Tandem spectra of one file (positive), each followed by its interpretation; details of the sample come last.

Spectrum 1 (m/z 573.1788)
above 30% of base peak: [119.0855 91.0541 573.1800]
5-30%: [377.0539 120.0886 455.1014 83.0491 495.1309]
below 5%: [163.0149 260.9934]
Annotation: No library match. No formula scored well. Fragments with one fitting formula: 119.0855 C9H11+, 91.0541 C7H7+, 83.0491 C5H7O+. Commonly read as 91.0541 (benzyl or tropylium), though other structures fit. RT 616 s.

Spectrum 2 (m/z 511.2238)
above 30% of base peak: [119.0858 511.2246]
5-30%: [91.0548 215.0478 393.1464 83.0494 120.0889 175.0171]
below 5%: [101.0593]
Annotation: Best ion formula, uncertain: C29H36O6P+. RT 695 s.
Possible structures for C29H35O6P [M+H]+ (probability): CC(C)(c1ccccc1)c1ccc(OP2(=O)OCC(CO)(CO)CO2)c(C(C)(C)c2ccccc2)c1 (in silico), p=0.10 | other, p=0.90
Annotated peaks: 511.2246 C29H36O6P+ precursor | 393.1464 C20H26O6P+ | 215.0478 C9H12O4P+ | 119.0858 C9H11+ | 91.0548 C7H7+ | 83.0494 C5H7O+

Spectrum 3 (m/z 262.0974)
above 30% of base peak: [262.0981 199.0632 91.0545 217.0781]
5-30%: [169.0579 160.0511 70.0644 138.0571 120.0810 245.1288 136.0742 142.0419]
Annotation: The ion is C16H12N3O+. A better scan would help confirm this. RT 269 s.

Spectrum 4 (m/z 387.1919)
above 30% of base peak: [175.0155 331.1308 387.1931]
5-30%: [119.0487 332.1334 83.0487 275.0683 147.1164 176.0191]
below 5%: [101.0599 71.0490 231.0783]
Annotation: Best ion formula, uncertain: C19H32O6P+. RT 596 s.
Possible structures for C19H31O6P [M+H]+ (probability): CC(C)(C)c1ccc(OP2(=O)OCC(CO)(CO)CO2)c(C(C)(C)C)c1 (in silico), p=0.18 | other, p=0.82
Annotated peaks: 387.1931 C19H32O6P+ precursor | 331.1308 C15H24O6P+ | 275.0683 C11H16O6P+ | 175.0155 C6H8O4P+ | 147.1164 C11H15+ | 119.0487 C8H7O+ | 101.0599 C5H9O2+ | 83.0487 C5H7O+

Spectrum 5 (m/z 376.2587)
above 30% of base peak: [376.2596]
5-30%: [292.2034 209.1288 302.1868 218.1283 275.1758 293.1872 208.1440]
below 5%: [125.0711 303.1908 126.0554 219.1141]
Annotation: [M+H]+ of C21H33N3O3, probably CC(C)(C)C(=O)Nc1cc(NC(=O)C(C)(C)C)cc(NC(=O)C(C)(C)C)c1. Likely class: Benzene and substituted derivatives. RT 561 s.
Possible structures for C21H33N3O3 [M+H]+ (probability): CC(C)(C)C(=O)Nc1cc(NC(=O)C(C)(C)C)cc(NC(=O)C(C)(C)C)c1, p=0.71 | other, p=0.29
Annotated peaks: 376.2596 C21H34N3O3+ precursor | 302.1868 C17H24N3O2+ | 293.1872 C16H25N2O3+ | 275.1758 C16H23N2O2+ | 218.1283 C12H16N3O+ | 209.1288 C11H17N2O2+ | 208.1440 C11H18N3O+ | 126.0554 C6H8NO2+ | 125.0711 C6H9N2O+

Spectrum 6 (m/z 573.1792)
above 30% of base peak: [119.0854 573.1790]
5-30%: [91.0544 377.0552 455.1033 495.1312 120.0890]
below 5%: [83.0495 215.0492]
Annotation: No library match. Formula candidates: C20H33N2O17+, score 0.19. Fragments with one fitting formula: 119.0854 C9H11+, 91.0544 C7H7+. Commonly read as 91.0544 (benzyl or tropylium), though other structures fit. RT 614 s.

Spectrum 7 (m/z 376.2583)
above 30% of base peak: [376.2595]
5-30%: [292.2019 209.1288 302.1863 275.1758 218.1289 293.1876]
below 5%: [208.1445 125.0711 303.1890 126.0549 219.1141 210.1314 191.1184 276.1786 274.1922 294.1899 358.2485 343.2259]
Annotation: [M+H]+ of C21H33N3O3, probably CC(C)(C)C(=O)Nc1cc(NC(=O)C(C)(C)C)cc(NC(=O)C(C)(C)C)c1. Likely class: Benzene and substituted derivatives. RT 563 s.
Possible structures for C21H33N3O3 [M+H]+ (probability): CC(C)(C)C(=O)Nc1cc(NC(=O)C(C)(C)C)cc(NC(=O)C(C)(C)C)c1, p=0.71 | other, p=0.29
Annotated peaks: 376.2595 C21H34N3O3+ precursor | 302.1863 C17H24N3O2+ | 293.1876 C19H23N3+• | 292.2019 C16H26N3O2+ | 275.1758 C16H23N2O2+ | 274.1922 C16H24N3O+ | 218.1289 C12H16N3O+ | 209.1288 C11H17N2O2+ | 208.1445 C11H18N3O+ | 191.1184 C11H15N2O+ | 126.0549 C6H8NO2+ | 125.0711 C6H9N2O+

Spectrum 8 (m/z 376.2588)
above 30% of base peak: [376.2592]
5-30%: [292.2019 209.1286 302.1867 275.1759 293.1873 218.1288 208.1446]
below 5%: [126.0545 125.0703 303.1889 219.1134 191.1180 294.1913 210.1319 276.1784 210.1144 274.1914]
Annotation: [M+H]+ of C21H33N3O3, probably CC(C)(C)C(=O)Nc1cc(NC(=O)C(C)(C)C)cc(NC(=O)C(C)(C)C)c1. Likely class: Benzene and substituted derivatives. RT 577 s.
Possible structures for C21H33N3O3 [M+H]+ (probability): CC(C)(C)C(=O)Nc1cc(NC(=O)C(C)(C)C)cc(NC(=O)C(C)(C)C)c1, p=0.71 | other, p=0.29
Annotated peaks: 376.2592 C21H34N3O3+ precursor | 302.1867 C17H24N3O2+ | 293.1873 C16H25N2O3+ | 292.2019 C16H26N3O2+ | 275.1759 C16H23N2O2+ | 274.1914 C16H24N3O+ | 219.1134 C12H15N2O2+ | 218.1288 C12H16N3O+ | 209.1286 C11H17N2O2+ | 208.1446 C11H18N3O+ | 191.1180 C11H15N2O+ | 126.0545 C6H8NO2+ | 125.0703 C6H9N2O+

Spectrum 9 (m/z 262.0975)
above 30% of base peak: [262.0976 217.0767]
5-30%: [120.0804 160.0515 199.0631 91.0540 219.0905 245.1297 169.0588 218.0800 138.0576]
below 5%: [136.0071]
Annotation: Ion C16H12N3O+, likely [M+H]+ of C16H11N3O; structure open. RT 276 s.

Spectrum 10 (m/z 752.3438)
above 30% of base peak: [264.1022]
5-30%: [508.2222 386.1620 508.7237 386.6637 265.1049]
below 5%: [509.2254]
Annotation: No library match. Formula candidates: C39H55NNaO10S+, score 0.10. RT 275 s.

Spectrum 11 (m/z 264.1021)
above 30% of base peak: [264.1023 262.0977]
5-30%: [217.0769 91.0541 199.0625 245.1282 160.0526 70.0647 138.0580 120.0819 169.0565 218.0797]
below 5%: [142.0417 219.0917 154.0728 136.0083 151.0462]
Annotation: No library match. No formula scored well. Fragments with one fitting formula: 91.0541 C7H7+, 70.0647 C4H8N+. Commonly read as 91.0541 (benzyl or tropylium), though other structures fit. RT 273 s.

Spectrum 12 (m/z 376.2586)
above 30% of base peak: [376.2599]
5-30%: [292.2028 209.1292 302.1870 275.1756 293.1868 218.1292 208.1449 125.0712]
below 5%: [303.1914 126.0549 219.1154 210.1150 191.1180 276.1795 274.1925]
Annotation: [M+H]+ of C21H33N3O3, probably CC(C)(C)C(=O)Nc1cc(NC(=O)C(C)(C)C)cc(NC(=O)C(C)(C)C)c1. Likely class: Benzene and substituted derivatives. RT 579 s.
Possible structures for C21H33N3O3 [M+H]+ (probability): CC(C)(C)C(=O)Nc1cc(NC(=O)C(C)(C)C)cc(NC(=O)C(C)(C)C)c1, p=0.71 | other, p=0.29
Annotated peaks: 376.2599 C21H34N3O3+ precursor | 302.1870 C17H24N3O2+ | 293.1868 C16H25N2O3+ | 292.2028 C16H26N3O2+ | 275.1756 C16H23N2O2+ | 274.1925 C16H24N3O+ | 218.1292 C12H16N3O+ | 209.1292 C11H17N2O2+ | 208.1449 C11H18N3O+ | 191.1180 C11H15N2O+ | 126.0549 C6H8NO2+ | 125.0712 C6H9N2O+

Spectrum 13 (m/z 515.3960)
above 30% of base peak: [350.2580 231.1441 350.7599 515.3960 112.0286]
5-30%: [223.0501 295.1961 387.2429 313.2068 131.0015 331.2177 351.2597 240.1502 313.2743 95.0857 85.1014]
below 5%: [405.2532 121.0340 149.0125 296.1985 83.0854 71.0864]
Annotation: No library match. No formula scored well. Fragments with one fitting formula: 95.0857 C7H11+, 85.1014 C6H13+. RT 874 s.

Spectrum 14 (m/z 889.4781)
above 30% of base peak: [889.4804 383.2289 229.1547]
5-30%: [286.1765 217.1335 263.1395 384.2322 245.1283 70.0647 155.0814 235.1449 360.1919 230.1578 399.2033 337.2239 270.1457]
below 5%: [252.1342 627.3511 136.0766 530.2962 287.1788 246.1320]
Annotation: Tentatively CCC(C)C(NC(=O)C1CCCN1C(=O)CNC(=O)C1CCCN1C(=O)C(Cc1ccccc1)NC(=O)C1CCCN1C(=O)C(Cc1ccc(O)cc1)NC(=O)C(N)C(C)C)C(=O)O or a related isomer (C46H64N8O10, [M+H]+). Likely class: Carboxylic acids and derivatives. RT 401 s.
Possible structures for C46H64N8O10 [M+H]+ (probability): CCC(C)C(NC(=O)C1CCCN1C(=O)CNC(=O)C1CCCN1C(=O)C(Cc1ccccc1)NC(=O)C1CCCN1C(=O)C(Cc1ccc(O)cc1)NC(=O)C(N)C(C)C)C(=O)O, p=0.38 | other, p=0.62
Annotated peaks: 889.4804 C46H65N8O10+ precursor | 337.2239 C17H29N4O3+ | 263.1395 C14H19N2O3+ | 252.1342 C12H18N3O3+ | 245.1283 C14H17N2O2+ | 235.1449 C13H19N2O2+ | 229.1547 C11H21N2O3+ | 217.1335 C13H17N2O+ | 155.0814 C7H11N2O2+ | 136.0766 C8H10NO+ | 70.0647 C4H8N+

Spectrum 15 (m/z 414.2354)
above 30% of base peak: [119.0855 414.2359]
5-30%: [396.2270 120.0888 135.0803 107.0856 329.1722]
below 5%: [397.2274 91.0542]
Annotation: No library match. Formula candidates: C21H33N3NaO4+, score 0.26. Fragments with one fitting formula: 119.0855 C9H11+, 107.0856 C8H11+. RT 647 s.

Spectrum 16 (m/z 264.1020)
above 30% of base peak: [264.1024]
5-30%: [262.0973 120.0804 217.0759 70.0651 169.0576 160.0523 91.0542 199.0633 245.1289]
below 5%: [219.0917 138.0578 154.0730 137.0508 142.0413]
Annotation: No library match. No formula scored well. Fragments with one fitting formula: 91.0542 C7H7+, 70.0651 C4H8N+. Commonly read as 91.0542 (benzyl or tropylium), 70.0651 (proline immonium), though other structures fit. RT 271 s.

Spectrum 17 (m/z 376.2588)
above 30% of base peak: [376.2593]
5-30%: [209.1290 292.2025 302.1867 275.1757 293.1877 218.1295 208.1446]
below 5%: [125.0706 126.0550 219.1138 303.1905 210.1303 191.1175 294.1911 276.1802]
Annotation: [M+H]+ of C21H33N3O3, probably CC(C)(C)C(=O)Nc1cc(NC(=O)C(C)(C)C)cc(NC(=O)C(C)(C)C)c1. Likely class: Benzene and substituted derivatives. RT 578 s.
Possible structures for C21H33N3O3 [M+H]+ (probability): CC(C)(C)C(=O)Nc1cc(NC(=O)C(C)(C)C)cc(NC(=O)C(C)(C)C)c1, p=0.71 | other, p=0.29
Annotated peaks: 376.2593 C21H34N3O3+ precursor | 302.1867 C17H24N3O2+ | 293.1877 C19H23N3+• | 292.2025 C16H26N3O2+ | 275.1757 C16H23N2O2+ | 219.1138 C12H15N2O2+ | 218.1295 C12H16N3O+ | 209.1290 C11H17N2O2+ | 208.1446 C11H18N3O+ | 191.1175 C11H15N2O+ | 126.0550 C6H8NO2+ | 125.0706 C6H9N2O+

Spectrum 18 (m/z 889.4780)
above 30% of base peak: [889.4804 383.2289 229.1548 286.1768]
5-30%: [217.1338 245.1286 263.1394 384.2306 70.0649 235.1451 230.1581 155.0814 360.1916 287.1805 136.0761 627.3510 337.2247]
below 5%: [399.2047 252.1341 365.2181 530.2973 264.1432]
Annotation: Tentatively CCC(C)C(NC(=O)C1CCCN1C(=O)CNC(=O)C1CCCN1C(=O)C(Cc1ccccc1)NC(=O)C1CCCN1C(=O)C(Cc1ccc(O)cc1)NC(=O)C(N)C(C)C)C(=O)O or a related isomer (C46H64N8O10, [M+H]+). Likely class: Carboxylic acids and derivatives. RT 400 s.
Possible structures for C46H64N8O10 [M+H]+ (probability): CCC(C)C(NC(=O)C1CCCN1C(=O)CNC(=O)C1CCCN1C(=O)C(Cc1ccccc1)NC(=O)C1CCCN1C(=O)C(Cc1ccc(O)cc1)NC(=O)C(N)C(C)C)C(=O)O, p=0.38 | other, p=0.62
Annotated peaks: 889.4804 C46H65N8O10+ precursor | 360.1916 C19H26N3O4+ | 337.2247 C17H29N4O3+ | 263.1394 C14H19N2O3+ | 245.1286 C14H17N2O2+ | 235.1451 C13H19N2O2+ | 229.1548 C11H21N2O3+ | 217.1338 C13H17N2O+ | 155.0814 C7H11N2O2+ | 136.0761 C8H10NO+ | 70.0649 C4H8N+

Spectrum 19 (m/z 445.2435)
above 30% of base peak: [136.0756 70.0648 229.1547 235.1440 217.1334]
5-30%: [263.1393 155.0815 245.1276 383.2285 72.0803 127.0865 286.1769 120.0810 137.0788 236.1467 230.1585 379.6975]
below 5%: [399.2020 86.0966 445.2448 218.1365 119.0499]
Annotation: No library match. Formula candidates: C23H33N4O5+, score 0.12. Fragments with one fitting formula: 155.0815 C7H11N2O2+, 136.0756 C8H10NO+, 127.0865 C6H11N2O+, 120.0810 C8H10N+, 72.0803 C4H10N+, 70.0648 C4H8N+. Commonly read as 136.0756 (tyrosine immonium), 70.0648 (proline immonium), though other structures fit. RT 398 s.

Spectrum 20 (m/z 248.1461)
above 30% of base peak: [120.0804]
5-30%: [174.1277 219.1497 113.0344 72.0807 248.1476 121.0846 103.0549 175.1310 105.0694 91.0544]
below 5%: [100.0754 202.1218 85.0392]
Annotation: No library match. Formula candidates: C15H22NS+, score 0.27. Fragments with one fitting formula: 174.1277 C12H16N+, 120.0804 C8H10N+, 105.0694 C8H9+, 103.0549 C8H7+, 91.0544 C7H7+, 72.0807 C4H10N+. Commonly read as 120.0804 (phenylalanine immonium), though other structures fit. RT 320 s.

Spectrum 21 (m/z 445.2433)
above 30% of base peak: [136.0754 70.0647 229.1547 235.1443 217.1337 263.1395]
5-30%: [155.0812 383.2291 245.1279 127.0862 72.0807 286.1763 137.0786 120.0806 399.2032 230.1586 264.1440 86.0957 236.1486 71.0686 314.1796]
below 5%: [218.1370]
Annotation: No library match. No formula scored well. Fragments with one fitting formula: 120.0806 C8H10N+, 72.0807 C4H10N+, 70.0647 C4H8N+. Commonly read as 70.0647 (proline immonium), though other structures fit. RT 400 s.

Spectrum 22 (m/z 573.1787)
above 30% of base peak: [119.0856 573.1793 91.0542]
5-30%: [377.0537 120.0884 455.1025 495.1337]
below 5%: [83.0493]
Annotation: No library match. No formula scored well. Fragments with one fitting formula: 119.0856 C9H11+, 91.0542 C7H7+. Commonly read as 91.0542 (benzyl or tropylium), though other structures fit. RT 618 s.

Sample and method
Organism or sample type: Burkholderia
Acquired on: impact
Preparation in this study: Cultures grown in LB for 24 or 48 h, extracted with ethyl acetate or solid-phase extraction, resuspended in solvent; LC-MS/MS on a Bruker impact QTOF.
Run details: treatment: untreated control; medium: LB; extract: ethyl acetate; time: 48 h
Data set: Burkholderia trimethoprim LB
MassIVE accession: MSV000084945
